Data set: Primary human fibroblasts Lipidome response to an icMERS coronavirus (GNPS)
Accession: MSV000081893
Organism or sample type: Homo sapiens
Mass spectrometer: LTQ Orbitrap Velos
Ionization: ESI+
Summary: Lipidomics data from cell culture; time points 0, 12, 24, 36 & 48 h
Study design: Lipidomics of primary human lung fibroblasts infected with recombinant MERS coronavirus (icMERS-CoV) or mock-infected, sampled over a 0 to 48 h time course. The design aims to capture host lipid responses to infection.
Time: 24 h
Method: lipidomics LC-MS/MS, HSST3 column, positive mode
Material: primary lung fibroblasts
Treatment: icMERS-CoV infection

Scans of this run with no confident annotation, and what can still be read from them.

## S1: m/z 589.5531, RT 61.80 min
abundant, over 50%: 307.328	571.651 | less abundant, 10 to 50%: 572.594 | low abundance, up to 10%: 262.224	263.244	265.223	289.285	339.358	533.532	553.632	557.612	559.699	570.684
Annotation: Ion formula C39H73O3+; adduct and structure open. A better scan would help confirm this. Much of the strong signal is not assigned to this ion.

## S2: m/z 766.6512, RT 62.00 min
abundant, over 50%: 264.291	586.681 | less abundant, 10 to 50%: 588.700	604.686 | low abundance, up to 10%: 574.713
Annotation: Ion formula C46H88NO7+; adduct and structure open. A better scan would help confirm this. Much of the strong signal is not assigned to this ion.

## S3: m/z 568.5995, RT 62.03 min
abundant, over 50%: 568.602 [precursor] | less abundant, 10 to 50%: 267.268 [C18H35O+]	268.272	300.326 [C19H42NO+] | low abundance, up to 10%: 97.101 [C7H13+]	296.331 [C20H42N+]	312.326 [C20H42NO+]	550.594 [C37H76NO+ (loss of H2O)]
Annotation: Ion formula probably C37H78NO2+. A better scan would help confirm this.

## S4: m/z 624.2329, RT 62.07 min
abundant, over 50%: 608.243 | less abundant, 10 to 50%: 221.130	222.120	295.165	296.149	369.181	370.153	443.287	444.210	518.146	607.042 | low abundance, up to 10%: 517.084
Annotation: Reads as siloxane background ion. A better scan would help confirm this.

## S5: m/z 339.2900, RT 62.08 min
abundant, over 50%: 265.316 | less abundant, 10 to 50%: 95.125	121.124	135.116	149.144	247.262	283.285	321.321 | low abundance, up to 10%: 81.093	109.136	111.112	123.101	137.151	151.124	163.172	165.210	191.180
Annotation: Ion formula C21H39O3+; adduct and structure open. A better scan would help confirm this.

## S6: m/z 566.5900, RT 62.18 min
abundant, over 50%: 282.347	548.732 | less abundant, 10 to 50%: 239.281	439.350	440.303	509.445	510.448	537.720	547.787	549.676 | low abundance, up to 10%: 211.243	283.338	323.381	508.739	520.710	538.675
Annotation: Ion formula probably C37H76NO2+. A better scan would help confirm this.

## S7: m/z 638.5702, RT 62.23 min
abundant, over 50%: 339.308 [C25H39+]	603.631	621.641 | less abundant, 10 to 50%: 283.250	311.293 [C20H39O2+]	620.756 | low abundance, up to 10%: 580.718	582.331	602.802	619.929
Annotation: Ion formula probably C39H76NO5+.

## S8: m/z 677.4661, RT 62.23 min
abundant, over 50%: 509.281 [C31H42O4P+]	565.344 [C35H50O4P+] | less abundant, 10 to 50%: 383.140 [C22H24O4P+]	439.203 [C26H32O4P+] | low abundance, up to 10%: 327.078	453.219 [C27H34O4P+]	621.406 [C39H58O4P+ (loss of C4H8)]
Annotation: Ion formula probably C43H66O4P+.

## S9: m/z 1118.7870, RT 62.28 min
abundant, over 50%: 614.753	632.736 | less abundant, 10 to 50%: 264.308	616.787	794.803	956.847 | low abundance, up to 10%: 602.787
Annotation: Ion formula C60H112NO17+; adduct and structure open. A better scan would help confirm this. Much of the strong signal is not assigned to this ion.

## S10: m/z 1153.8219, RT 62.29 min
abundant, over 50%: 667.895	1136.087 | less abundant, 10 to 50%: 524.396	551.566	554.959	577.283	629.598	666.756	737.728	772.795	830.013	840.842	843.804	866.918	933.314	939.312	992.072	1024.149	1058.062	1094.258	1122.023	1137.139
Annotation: Ion formula probably C60H117N2O18+. This ion alone may not settle the call. Much of the strong signal is not assigned to this ion.

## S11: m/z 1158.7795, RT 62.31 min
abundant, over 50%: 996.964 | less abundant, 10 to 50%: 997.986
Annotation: Ion formula probably C60H113NNaO18+. A better scan would help confirm this.

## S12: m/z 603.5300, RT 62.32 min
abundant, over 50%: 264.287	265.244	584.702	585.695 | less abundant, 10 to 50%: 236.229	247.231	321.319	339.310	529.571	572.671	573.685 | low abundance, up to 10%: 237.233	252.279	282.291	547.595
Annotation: Ion formula C39H71O4+; adduct and structure open. A better scan would help confirm this. Much of the strong signal is not assigned to this ion.

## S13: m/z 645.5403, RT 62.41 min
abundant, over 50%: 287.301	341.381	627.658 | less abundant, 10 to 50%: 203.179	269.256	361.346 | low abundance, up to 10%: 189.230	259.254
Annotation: Ion formula C41H73O5+; adduct and structure open. A better scan would help confirm this. Much of the strong signal is not assigned to this ion.

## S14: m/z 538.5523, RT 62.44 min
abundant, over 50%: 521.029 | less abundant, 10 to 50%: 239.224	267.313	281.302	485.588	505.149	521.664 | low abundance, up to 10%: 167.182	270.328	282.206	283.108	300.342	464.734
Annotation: Ion formula probably C35H72NO2+. A better scan would help confirm this.

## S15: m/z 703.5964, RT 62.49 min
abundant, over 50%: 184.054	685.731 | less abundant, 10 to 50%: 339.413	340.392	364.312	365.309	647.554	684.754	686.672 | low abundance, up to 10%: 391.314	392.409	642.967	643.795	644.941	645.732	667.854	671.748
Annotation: Ion formula C43H79N2O5+; adduct and structure open. This ion alone may not settle the call. Much of the strong signal is not assigned to this ion.

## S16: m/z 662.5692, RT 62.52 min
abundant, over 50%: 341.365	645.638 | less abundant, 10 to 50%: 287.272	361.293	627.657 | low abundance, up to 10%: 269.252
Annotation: Ion formula C41H76NO5+; adduct and structure open. A better scan would help confirm this. Much of the strong signal is not assigned to this ion.

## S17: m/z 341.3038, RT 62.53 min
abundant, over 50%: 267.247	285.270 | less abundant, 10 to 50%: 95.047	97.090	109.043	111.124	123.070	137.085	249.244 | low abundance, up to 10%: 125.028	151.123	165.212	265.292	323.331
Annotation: Ion formula C21H41O3+; adduct and structure open. A better scan would help confirm this.

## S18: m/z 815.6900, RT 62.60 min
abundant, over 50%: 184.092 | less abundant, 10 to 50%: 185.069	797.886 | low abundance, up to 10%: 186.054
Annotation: Ion formula probably C47H94N2O6P+. The selected precursor is its M+2 isotope peak.

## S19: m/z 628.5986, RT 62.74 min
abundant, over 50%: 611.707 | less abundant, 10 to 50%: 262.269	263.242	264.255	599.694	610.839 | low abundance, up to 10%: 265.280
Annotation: Ion formula C42H78NO2+; adduct and structure open. A better scan would help confirm this. Much of the strong signal is not assigned to this ion.

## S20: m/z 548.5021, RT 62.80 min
abundant, over 50%: 475.484 [C33H63O+ (loss of C2H3NO2)] | less abundant, 10 to 50%: 530.684	531.537 | low abundance, up to 10%: 419.513	474.711	529.688
Annotation: Ion formula probably C35H66NO3+. A better scan would help confirm this.

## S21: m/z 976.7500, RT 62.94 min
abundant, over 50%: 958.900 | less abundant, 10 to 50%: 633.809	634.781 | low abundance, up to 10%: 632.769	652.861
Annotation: Ion formula probably C54H104NO13+. The selected precursor is its M+2 isotope peak.

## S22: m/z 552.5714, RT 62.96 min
abundant, over 50%: 296.331 [C20H42N+] | less abundant, 10 to 50%: 95.086 [C7H11+]	97.101 [C7H13+]	109.101 [C8H13+]	123.117 [C9H15+]	253.252 [C17H33O+]	267.268 [C18H35O+]	268.300 [C18H38N+]	286.310 [C18H40NO+]	300.326 [C19H42NO+]	534.546	534.611 | low abundance, up to 10%: 239.237 [C16H31O+]	282.314 [C19H40N+]	284.294 [C18H38NO+]	496.268
Annotation: C36H74NO2+; most likely C36H73NO2 as [M+H]+. No structure assigned.
Candidates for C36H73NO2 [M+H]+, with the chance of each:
  N-(1-hydroxyoctadecan-2-yl)octadecanamide, CCCCCCCCCCCCCCCCCC(=O)NC(CO)CCCCCCCCCCCCCCCC, p=0.06
  N-hydroxy-N-octadecyloctadecanamide, CCCCCCCCCCCCCCCCCCN(O)C(=O)CCCCCCCCCCCCCCCCC, p=0.05
  none of these, p=0.89
